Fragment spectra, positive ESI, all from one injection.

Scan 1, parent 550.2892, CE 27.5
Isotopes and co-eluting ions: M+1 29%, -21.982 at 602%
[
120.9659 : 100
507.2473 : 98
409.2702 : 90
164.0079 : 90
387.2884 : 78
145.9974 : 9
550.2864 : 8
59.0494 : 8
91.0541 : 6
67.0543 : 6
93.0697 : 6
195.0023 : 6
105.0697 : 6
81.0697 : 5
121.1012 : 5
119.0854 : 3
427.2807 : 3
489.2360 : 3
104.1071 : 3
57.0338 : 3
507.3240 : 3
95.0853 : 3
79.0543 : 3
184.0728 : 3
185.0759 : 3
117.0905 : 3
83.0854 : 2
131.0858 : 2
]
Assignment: The ion is C27H46NNaO7P+. Class: Glycerophospholipids. tR 351 s.
Peak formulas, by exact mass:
- 59.0494 C3H7O+
- 67.0543 C5H7+
- 81.0697 C6H9+
- 91.0541 C7H7+
- 93.0697 C7H9+
- 105.0697 C8H9+
- 121.1012 C9H13+
- 145.9974 C2H6NNaO3P+
- 164.0079 C2H8NNaO4P+
- 195.0023 C3H9NaO6P+
- 387.2884 C25H39O3+ (loss of C2H7NNaO4P)
- 409.2702 C25H38NaO3+ (loss of C2H8NO4P)
- 507.2473 C25H41NaO7P+ (loss of C2H5N)
- 550.2864 C27H46NNaO7P+ (precursor)

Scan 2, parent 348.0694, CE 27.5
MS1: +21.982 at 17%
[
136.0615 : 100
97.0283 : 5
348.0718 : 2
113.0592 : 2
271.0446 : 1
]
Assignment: [M+H]+ of C10H14N5O7P; a weak lead is adenosine 5'-monophosphate, Nc1ncnc2c1ncn2C1OC(COP(=O)(O)O)C(O)C1O or something close to it. tR 352 s.
Candidates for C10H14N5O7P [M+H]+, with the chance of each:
- adenosine 5'-monophosphate, Nc1ncnc2c1ncn2C1OC(COP(=O)(O)O)C(O)C1O: 47%
- 2'-Adenylic acid, Nc1ncnc2c1ncn2C1OC(CO)C(O)C1OP(=O)(O)O: 5%
- none of these: 48%
Peak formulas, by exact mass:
- 97.0283 C5H5O2+
- 136.0615 C5H6N5+
- 348.0718 C10H15N5O7P+ (precursor)

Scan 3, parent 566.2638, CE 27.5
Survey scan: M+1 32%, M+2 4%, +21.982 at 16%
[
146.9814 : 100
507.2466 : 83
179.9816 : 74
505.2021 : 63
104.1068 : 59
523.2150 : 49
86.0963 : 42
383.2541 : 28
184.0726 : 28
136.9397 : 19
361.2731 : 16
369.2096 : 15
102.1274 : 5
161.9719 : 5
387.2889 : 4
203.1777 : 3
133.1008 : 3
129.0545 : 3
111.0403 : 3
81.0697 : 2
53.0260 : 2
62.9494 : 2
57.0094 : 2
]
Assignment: The ion is C27H46KNO7P+. This ion alone may not settle the call. tR 353 s.

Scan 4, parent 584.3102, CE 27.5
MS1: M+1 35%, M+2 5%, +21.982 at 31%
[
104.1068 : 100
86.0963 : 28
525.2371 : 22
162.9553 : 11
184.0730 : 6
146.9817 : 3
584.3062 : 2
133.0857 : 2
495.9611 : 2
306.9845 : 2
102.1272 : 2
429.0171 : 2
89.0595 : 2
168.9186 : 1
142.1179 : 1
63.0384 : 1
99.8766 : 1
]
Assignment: Tentatively the lipid LPC 20:3 (C28H52NO7P, [M+K]+). This ion alone may not settle the call. tR 353 s.
Peak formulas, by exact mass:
- 86.0963 C5H12N+
- 104.1068 C5H14NO+
- 162.9553 C2H5KO4P+
- 525.2371 C25H43KO7P+ (loss of C3H9N)
- 584.3062 C28H52KNO7P+ (precursor)

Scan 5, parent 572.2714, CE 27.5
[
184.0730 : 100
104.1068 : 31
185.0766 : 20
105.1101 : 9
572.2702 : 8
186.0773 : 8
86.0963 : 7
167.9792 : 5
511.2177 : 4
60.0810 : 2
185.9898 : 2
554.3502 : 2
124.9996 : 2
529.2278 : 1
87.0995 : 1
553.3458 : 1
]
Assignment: Low-mass fragments fit 104.1068 C5H14NO+, 86.0963 C5H12N+. Often a marker: 104.1068 (choline); isomers are possible. Formula: undetermined. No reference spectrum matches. The spectrum may be mixed. tR 354 s.

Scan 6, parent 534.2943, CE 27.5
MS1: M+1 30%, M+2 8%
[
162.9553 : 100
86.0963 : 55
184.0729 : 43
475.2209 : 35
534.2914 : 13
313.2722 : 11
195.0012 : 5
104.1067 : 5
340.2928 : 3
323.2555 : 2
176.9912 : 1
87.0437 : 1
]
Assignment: Ion C24H50KNO7P+, likely [M+K]+ of C24H50NO7P; structure open. Class: Glycerophospholipids. tR 355 s.
Peak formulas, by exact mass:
- 86.0963 C5H12N+
- 104.1067 C5H14NO+
- 162.9553 C2H5KO4P+
- 313.2722 C19H37O3+
- 475.2209 C21H41KO7P+ (loss of C3H9N)
- 534.2914 C24H50KNO7P+ (precursor)

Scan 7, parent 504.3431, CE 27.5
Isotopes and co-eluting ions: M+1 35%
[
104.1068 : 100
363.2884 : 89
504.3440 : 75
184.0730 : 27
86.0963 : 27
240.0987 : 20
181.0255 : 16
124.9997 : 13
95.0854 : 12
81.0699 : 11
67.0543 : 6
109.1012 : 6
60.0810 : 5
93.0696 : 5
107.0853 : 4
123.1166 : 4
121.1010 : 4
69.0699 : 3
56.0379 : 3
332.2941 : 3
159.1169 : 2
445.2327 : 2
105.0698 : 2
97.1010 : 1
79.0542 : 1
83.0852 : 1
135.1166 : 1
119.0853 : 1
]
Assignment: Ion C26H51NO6P+, likely [M+H]+ of C26H50NO6P; structure open. Class: Glycerophospholipids. tR 355 s.
Peak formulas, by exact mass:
- 60.0810 C3H10N+
- 67.0543 C5H7+
- 81.0699 C6H9+
- 86.0963 C5H12N+
- 93.0696 C7H9+
- 95.0854 C7H11+
- 104.1068 C5H14NO+
- 107.0853 C8H11+
- 109.1012 C8H13+
- 123.1166 C9H15+
- 124.9997 C2H6O4P+
- 181.0255 C5H10O5P+
- 240.0987 C8H19NO5P+
- 363.2884 C23H39O3+ (loss of C3H12NO3P)
- 504.3440 C26H51NO6P+ (precursor)

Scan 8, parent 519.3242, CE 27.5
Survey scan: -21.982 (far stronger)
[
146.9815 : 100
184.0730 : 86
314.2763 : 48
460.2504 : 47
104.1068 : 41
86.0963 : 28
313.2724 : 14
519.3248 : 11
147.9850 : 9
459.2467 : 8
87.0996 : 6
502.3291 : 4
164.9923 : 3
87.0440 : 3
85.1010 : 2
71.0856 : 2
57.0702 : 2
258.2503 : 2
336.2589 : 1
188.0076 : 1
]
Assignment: Tentatively the lipid LPC 16:0 (C24H50NO7P, [M+Na]+). The selected precursor is its M+1 isotope peak. tR 355 s.

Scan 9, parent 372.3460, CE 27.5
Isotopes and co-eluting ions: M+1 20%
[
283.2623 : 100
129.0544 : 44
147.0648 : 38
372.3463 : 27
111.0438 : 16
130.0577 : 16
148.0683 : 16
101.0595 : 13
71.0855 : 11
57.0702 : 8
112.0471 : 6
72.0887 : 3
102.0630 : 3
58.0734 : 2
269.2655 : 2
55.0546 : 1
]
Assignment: Low-mass fragments fit 129.0544 C6H9O3+, 111.0438 C6H7O2+, 101.0595 C5H9O2+, 71.0855 C5H11+, 57.0702 C4H9+. Formula: undetermined. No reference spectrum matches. tR 355 s.

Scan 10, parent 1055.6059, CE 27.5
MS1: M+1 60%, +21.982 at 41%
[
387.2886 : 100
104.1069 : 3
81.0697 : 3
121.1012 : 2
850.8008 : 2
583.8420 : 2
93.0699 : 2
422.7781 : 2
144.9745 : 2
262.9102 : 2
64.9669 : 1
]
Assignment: Tentatively the lipid LPE 22:5 (C27H46NO7P, [2M+H]+). This ion alone may not settle the call. tR 356 s.

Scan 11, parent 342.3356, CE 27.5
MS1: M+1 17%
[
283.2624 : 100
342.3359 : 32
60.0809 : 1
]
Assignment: [M]+ of C21H44NO2; probably hexadecanoylcholine, CCCCCCCCCCCCCCCC(=O)OCC[N+](C)(C)C or a near isomer. Class: Organonitrogen compounds. tR 356 s.
Candidates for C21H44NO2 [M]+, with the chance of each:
- hexadecanoylcholine, CCCCCCCCCCCCCCCC(=O)OCC[N+](C)(C)C: 71%
- none of these: 29%
Peak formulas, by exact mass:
- 283.2624 C18H35O2+ (loss of C3H9N)
- 342.3359 C21H44NO2+ (precursor)

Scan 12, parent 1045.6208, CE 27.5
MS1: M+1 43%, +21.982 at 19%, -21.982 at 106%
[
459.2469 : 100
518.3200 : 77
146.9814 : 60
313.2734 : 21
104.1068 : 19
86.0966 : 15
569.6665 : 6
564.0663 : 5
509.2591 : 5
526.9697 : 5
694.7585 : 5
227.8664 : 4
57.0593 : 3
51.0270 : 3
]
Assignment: Low-mass fragments fit 104.1068 C5H14NO+, 86.0966 C5H12N+. Often a marker: 104.1068 (choline); isomers are possible. Formula: undetermined. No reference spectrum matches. tR 358 s.

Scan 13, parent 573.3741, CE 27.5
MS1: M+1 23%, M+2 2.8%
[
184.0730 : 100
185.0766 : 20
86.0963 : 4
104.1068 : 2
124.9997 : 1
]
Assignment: Lipid LPC 22:4 (C30H54NO7P, [M+H]+); chains and positions are not fixed. The selected precursor is its M+1 isotope peak. tR 358 s.

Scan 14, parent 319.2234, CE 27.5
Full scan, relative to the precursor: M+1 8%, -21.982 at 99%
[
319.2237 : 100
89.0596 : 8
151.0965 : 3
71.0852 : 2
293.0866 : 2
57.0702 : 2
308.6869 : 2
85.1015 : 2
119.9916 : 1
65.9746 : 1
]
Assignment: Ion formula probably C18H32NaO3+. This scan alone may not settle the call. tR 359 s.
Peak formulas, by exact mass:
- 57.0702 C4H9+
- 71.0852 C5H11+
- 85.1015 C6H13+
- 319.2237 C18H32NaO3+ (precursor)

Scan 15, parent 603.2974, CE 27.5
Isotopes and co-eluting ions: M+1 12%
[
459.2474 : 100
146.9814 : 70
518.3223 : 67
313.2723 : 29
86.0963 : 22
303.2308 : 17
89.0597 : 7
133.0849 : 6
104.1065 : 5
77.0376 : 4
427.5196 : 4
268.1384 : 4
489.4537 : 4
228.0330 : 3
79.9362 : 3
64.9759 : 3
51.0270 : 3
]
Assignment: Low-mass fragments fit 89.0597 C4H9O2+, 86.0963 C5H12N+. Often a marker: 86.0963 (leucine or isoleucine immonium); isomers are possible. Formula: undetermined. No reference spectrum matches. tR 359 s.

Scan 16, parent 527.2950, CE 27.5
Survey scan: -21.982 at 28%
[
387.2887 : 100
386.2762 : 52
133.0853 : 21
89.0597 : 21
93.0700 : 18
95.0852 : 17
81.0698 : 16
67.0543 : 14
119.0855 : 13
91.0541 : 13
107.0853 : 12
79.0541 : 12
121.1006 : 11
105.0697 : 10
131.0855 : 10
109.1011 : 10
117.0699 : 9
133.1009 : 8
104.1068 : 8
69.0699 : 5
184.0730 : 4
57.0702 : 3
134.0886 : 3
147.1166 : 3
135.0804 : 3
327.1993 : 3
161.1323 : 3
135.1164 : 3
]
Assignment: The ion is C27H45NO7P+. Class: Glycerophospholipids. The selected precursor is its M+1 isotope peak. tR 359 s.

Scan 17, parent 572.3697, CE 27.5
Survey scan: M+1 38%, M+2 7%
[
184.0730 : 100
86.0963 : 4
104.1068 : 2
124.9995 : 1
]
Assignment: Probably LPC 22:4, C30H54NO7P, as [M+H]+. tR 360 s.

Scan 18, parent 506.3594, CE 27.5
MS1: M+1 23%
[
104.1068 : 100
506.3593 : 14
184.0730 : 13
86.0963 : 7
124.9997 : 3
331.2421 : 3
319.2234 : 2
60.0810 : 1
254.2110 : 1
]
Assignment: Probably LPC O-18:2, C26H52NO6P, as [M+H]+. tR 360 s.
Peak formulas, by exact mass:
- 86.0963 C5H12N+
- 104.1068 C5H14NO+
- 506.3593 C26H53NO6P+ (precursor)

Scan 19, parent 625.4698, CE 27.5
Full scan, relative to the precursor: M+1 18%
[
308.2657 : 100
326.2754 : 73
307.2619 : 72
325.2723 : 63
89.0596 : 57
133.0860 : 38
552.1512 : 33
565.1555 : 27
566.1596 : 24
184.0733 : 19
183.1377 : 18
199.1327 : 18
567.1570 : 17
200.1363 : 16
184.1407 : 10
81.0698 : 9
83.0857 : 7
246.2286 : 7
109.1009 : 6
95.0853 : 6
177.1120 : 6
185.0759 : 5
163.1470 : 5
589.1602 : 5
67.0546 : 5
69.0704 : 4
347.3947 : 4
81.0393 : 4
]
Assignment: The ion is C32H66NO10+. The selected precursor is its M+1 isotope peak. tR 360 s.

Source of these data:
Mass spectrometer: Thermo Q Exactive Orbitrap
This injection: run type: pooled QC; method: positive mode; treatment: Control Diet; chromatography: Reversed phase; Imtakt Cadenza CD-C18 (150 x 2.1mm, 3um); sample source: Heart; material: Heart
Dataset: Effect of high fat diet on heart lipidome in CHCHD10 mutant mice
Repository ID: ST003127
